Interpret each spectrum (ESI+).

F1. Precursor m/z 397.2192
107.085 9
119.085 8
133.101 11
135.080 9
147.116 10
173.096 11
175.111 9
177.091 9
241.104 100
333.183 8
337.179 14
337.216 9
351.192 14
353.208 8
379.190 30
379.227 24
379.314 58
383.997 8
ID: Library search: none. No formula scored well. By mass alone: 147.116 C11H15+, 135.080 C9H11O+, 133.101 C10H13+, 119.085 C9H11+, 107.085 C8H11+. RT = 8.3 min

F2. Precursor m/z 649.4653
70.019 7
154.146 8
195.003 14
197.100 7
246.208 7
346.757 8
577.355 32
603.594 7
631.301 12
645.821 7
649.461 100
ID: Best ion formula, uncertain: C36H66NaO8+. This ion alone may not settle the call. RT = 8.2 min

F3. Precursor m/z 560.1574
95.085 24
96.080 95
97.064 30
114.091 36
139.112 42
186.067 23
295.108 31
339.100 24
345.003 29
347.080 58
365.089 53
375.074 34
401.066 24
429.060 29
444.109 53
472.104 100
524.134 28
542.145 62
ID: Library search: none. No formula scored well. Neutral losses: H2O to 542.145, 2 H2O to 524.134. By mass alone: 139.112 C9H15O+, 114.091 C6H12NO+, 97.064 C6H9O+, 96.080 C6H10N+, 95.085 C7H11+. RT = 8.3 min

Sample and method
Source given for the study: environmental samples
Mass spectrometer: LTQ Orbitrap Elite
This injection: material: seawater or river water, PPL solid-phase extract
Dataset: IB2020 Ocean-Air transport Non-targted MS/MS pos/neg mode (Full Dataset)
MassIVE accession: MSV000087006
